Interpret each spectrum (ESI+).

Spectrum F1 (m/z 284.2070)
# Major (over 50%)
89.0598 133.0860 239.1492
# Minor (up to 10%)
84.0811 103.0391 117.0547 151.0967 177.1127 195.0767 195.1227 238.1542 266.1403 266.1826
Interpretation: Ion C12H30NO6+, likely [M+NH4]+ of C12H26O6; structure open. Retention 2.0 min.
Ranked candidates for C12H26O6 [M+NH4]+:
3,6,9,12,15-Pentaoxaheptadecan-1-ol, CCOCCOCCOCCOCCOCCO: 41%
other: 59%

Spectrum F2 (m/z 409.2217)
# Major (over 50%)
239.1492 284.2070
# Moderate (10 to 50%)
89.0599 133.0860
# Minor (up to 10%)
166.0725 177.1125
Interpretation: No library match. Formula: undetermined. Fragments with one fitting formula: 166.0725 C6H8N5O+, 89.0599 C4H9O2+. Retention 1.9 min.

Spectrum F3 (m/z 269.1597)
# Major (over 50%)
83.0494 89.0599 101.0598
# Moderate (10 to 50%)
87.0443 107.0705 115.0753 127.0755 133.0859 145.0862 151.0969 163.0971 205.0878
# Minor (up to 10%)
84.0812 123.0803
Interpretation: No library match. Formula candidates: C11H25O7+, score 0.83. The first would be C11H24O7 as [M+H]+. Fragments with one fitting formula: 151.0969 C6H15O4+, 107.0705 C4H11O3+, 89.0599 C4H9O2+. Retention 2.1 min.

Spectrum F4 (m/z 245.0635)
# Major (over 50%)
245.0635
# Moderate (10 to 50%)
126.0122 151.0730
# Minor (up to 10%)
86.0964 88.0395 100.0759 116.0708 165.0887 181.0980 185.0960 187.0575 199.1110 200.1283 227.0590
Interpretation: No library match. Formula: undetermined. Fragments with one fitting formula: 88.0395 C3H6NO2+. Retention 1.7 min.

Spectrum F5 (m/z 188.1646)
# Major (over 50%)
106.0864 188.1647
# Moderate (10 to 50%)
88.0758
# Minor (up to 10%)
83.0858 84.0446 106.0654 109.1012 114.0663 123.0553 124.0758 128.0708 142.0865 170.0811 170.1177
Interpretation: [M+H]+ of C10H21NO2; best candidate, uncertain: Cyclohexyldiethanolamine, OCCN(CCO)C1CCCCC1. Retention 1.7 min.
Ranked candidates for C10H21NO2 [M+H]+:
Cyclohexyldiethanolamine, OCCN(CCO)C1CCCCC1: 66%
other: 34%

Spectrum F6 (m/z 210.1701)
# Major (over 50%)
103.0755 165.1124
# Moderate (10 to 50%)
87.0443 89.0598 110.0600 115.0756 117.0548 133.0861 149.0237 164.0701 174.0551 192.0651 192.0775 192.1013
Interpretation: Ion C9H24NO4+, likely [M+NH4]+ of C9H20O4; structure open. Class: Organooxygen compounds. This scan alone may not settle the call. Retention 2.0 min.

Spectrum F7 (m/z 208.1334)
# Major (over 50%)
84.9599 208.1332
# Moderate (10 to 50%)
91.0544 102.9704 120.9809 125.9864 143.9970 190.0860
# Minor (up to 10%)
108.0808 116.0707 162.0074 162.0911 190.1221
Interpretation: Composition C12H18NO2+; not identified further. Some main peaks are unassigned, so the spectrum may be mixed. Retention 1.7 min.

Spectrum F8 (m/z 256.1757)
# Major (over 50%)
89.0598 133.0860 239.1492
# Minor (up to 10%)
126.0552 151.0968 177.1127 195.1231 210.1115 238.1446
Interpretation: [M+NH4]+ of C10H22O6, probably pentaethylene glycol, OCCOCCOCCOCCOCCO. Retention 2.0 min.
Ranked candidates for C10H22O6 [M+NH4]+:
pentaethylene glycol, OCCOCCOCCOCCOCCO: 90%
other: 10%

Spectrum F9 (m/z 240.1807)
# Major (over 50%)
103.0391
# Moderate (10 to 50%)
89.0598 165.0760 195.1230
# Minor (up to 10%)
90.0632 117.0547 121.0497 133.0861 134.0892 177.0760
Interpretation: Ion C10H26NO5+, likely [M+NH4]+ of C10H22O5; structure open. Retention 1.9 min.

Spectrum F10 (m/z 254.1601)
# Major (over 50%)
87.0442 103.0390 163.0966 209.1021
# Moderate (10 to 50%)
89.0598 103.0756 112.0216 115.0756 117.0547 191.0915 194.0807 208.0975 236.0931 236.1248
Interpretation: Ion C10H24NO6+, likely [M+NH4]+ of C10H20O6; structure open. Retention 1.9 min.

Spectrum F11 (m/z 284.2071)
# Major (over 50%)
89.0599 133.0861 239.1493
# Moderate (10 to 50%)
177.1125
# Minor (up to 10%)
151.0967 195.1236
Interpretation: [M+NH4]+ of C12H26O6; best candidate, uncertain: 3,6,9,12,15-Pentaoxaheptadecan-1-ol, CCOCCOCCOCCOCCOCCO. Class: Organooxygen compounds. Retention 1.8 min.
Ranked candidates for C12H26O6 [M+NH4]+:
3,6,9,12,15-Pentaoxaheptadecan-1-ol, CCOCCOCCOCCOCCOCCO: 54%
other: 46%

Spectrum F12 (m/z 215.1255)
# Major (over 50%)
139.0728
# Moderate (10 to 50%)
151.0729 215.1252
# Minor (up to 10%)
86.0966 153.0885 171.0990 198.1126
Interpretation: Tentatively 2-N,4-N-bis(methoxymethyl)-1,3,5-triazine-2,4,6-triamine, COCNc1nc(N)nc(NCOC)n1 or a related isomer (C7H14N6O2, [M+H]+). Retention 1.7 min.
Ranked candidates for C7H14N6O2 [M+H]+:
2-N,2-N-bis(methoxymethyl)-1,3,5-triazine-2,4,6-triamine, COCN(COC)c1nc(N)nc(N)n1: 30%
2-N,4-N-bis(methoxymethyl)-1,3,5-triazine-2,4,6-triamine, COCNc1nc(N)nc(NCOC)n1: 30%
other: 40%

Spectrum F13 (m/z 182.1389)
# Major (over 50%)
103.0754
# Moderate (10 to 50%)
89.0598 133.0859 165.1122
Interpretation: [M+NH4]+ of C7H16O4, probably Triethylene glycol monomethyl ether, COCCOCCOCCO. Retention 2.0 min.
Ranked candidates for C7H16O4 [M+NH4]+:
Triethylene glycol monomethyl ether, COCCOCCOCCO: 80%
other: 20%

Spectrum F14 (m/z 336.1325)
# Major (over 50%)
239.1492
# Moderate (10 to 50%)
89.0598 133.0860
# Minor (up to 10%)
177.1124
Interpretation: [M+NH4]+ of C10H22O9S; best candidate, uncertain: O=S(=O)(O)OCCOCCOCCOCCOCCO. Retention 1.8 min.
Ranked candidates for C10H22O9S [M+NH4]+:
O=S(=O)(O)OCCOCCOCCOCCOCCO: 69%
other: 31%

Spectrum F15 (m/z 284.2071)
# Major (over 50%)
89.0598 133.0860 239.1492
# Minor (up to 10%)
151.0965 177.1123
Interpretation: [M+NH4]+ of C12H26O6; best candidate, uncertain: 3,6,9,12,15-Pentaoxaheptadecan-1-ol, CCOCCOCCOCCOCCOCCO. Retention 1.9 min.
Ranked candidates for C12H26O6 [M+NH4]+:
3,6,9,12,15-Pentaoxaheptadecan-1-ol, CCOCCOCCOCCOCCOCCO: 55%
other: 45%

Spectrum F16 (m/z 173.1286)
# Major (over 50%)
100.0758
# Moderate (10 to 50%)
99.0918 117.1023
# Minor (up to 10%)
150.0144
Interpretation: [M+H]+ of C8H16N2O2; best candidate, uncertain: N-[2-(propanoylamino)ethyl]propanamide, CCC(=O)NCCNC(=O)CC. Retention 1.8 min.
Ranked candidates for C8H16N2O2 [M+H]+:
N-[2-(propanoylamino)ethyl]propanamide, CCC(=O)NCCNC(=O)CC: 53%
other: 47%

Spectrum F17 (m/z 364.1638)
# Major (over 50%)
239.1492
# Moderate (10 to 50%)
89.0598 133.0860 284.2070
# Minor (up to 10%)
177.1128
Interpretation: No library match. Formula candidates: C14H27N3O6P+, score 0.32. Neutral losses: SO3 to 284.2070. Fragments with one fitting formula: 89.0598 C4H9O2+. Retention 2.0 min.

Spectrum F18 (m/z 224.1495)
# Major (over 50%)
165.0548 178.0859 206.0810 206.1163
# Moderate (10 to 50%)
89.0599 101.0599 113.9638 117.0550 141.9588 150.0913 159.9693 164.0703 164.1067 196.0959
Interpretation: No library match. Formula: undetermined. Fragments with one fitting formula: 89.0599 C4H9O2+. Retention 2.0 min.

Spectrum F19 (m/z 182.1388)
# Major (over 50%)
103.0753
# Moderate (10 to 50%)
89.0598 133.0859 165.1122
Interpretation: [M+NH4]+ of C7H16O4, probably Triethylene glycol monomethyl ether, COCCOCCOCCO. Class: Organooxygen compounds. Retention 1.9 min.
Ranked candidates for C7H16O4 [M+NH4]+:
Triethylene glycol monomethyl ether, COCCOCCOCCO: 80%
other: 20%

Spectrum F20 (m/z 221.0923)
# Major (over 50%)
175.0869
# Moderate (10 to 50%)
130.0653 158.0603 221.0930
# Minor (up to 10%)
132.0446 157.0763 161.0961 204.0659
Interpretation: [M+H]+ of C11H12N2O3; best candidate, uncertain: Oxindolylalanine, NC(CC1C(=O)Nc2ccccc21)C(=O)O. Retention 1.7 min.
Ranked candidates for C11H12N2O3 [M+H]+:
Oxindolylalanine, NC(CC1C(=O)Nc2ccccc21)C(=O)O: 63%
O=C(O)C1CC2c3ccccc3NOC2N1: 4%
2-(3-amino-2-oxo-3,4-dihydro-1H-quinolin-4-yl)acetic acid, NC1C(=O)Nc2ccccc2C1CC(=O)O: 4%
O=C(O)C1CC2(O)c3ccccc3NC2N1: 3%
other: 26%

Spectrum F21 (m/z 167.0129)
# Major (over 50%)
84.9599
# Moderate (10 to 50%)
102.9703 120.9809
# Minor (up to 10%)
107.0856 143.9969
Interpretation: Reads as inorganic or metal-containing ion. Retention 1.7 min.

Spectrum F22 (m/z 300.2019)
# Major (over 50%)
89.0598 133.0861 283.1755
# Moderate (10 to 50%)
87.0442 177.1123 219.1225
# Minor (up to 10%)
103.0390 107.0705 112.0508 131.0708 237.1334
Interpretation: [M+NH4]+ of C12H26O7, probably Hexaethylene glycol, OCCOCCOCCOCCOCCOCCO. Retention 1.9 min.
Ranked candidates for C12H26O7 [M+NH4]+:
Hexaethylene glycol, OCCOCCOCCOCCOCCOCCO: 74%
other: 26%

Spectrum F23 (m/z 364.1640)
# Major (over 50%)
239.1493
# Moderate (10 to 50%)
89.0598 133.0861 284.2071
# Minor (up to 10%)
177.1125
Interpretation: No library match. Formula candidates: C14H27N3O6P+, score 0.10. Neutral losses: SO3 to 284.2071. Fragments with one fitting formula: 89.0598 C4H9O2+. Retention 1.7 min.

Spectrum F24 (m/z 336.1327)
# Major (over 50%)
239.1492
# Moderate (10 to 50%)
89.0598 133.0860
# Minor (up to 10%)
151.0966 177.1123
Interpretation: [M+NH4]+ of C10H22O9S; best candidate, uncertain: O=S(=O)(O)OCCOCCOCCOCCOCCO. Retention 1.9 min.
Ranked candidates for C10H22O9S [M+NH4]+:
O=S(=O)(O)OCCOCCOCCOCCOCCO: 69%
other: 31%

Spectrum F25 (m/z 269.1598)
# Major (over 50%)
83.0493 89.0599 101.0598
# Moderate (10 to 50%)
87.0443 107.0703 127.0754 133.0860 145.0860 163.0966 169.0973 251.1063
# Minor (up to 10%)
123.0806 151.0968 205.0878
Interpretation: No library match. Formula candidates: C11H25O7+, score 0.58. The first would be C11H24O7 as [M+H]+. Fragments with one fitting formula: 163.0966 C7H15O4+, 151.0968 C6H15O4+, 107.0703 C4H11O3+, 89.0599 C4H9O2+. Retention 2.0 min.

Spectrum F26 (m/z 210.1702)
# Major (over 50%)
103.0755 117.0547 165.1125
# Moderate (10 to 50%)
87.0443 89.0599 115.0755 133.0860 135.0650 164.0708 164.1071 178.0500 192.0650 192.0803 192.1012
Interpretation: Ion C9H24NO4+, likely [M+NH4]+ of C9H20O4; structure open. This scan alone may not settle the call. Retention 2.1 min.

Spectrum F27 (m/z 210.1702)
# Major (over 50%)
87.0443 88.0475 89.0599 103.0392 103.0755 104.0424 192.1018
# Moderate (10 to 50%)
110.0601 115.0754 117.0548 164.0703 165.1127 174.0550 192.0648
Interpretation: Composition C9H24NO4+; not identified further. This scan alone may not settle the call. Retention 1.9 min.

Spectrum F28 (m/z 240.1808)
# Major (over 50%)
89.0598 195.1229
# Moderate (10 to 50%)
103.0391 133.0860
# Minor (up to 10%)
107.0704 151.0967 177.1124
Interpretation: [M+NH4]+ of C10H22O5, probably 3,6,9,12-Tetraoxatetradecan-1-ol, CCOCCOCCOCCOCCO. Retention 1.7 min.
Ranked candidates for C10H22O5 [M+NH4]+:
3,6,9,12-Tetraoxatetradecan-1-ol, CCOCCOCCOCCOCCO: 73%
other: 27%

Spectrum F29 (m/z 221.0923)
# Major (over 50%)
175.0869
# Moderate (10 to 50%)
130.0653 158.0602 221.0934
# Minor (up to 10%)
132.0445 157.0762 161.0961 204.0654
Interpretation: [M+H]+ of C11H12N2O3; best candidate, uncertain: Oxindolylalanine, NC(CC1C(=O)Nc2ccccc21)C(=O)O. Retention 1.8 min.
Ranked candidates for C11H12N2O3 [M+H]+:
Oxindolylalanine, NC(CC1C(=O)Nc2ccccc21)C(=O)O: 63%
O=C(O)C1CC2c3ccccc3NOC2N1: 4%
2-(3-amino-2-oxo-3,4-dihydro-1H-quinolin-4-yl)acetic acid, NC1C(=O)Nc2ccccc2C1CC(=O)O: 4%
O=C(O)C1CC2(O)c3ccccc3NC2N1: 3%
other: 26%

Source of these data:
Source given for the study: environmental samples
MS platform: Q Exactive
Study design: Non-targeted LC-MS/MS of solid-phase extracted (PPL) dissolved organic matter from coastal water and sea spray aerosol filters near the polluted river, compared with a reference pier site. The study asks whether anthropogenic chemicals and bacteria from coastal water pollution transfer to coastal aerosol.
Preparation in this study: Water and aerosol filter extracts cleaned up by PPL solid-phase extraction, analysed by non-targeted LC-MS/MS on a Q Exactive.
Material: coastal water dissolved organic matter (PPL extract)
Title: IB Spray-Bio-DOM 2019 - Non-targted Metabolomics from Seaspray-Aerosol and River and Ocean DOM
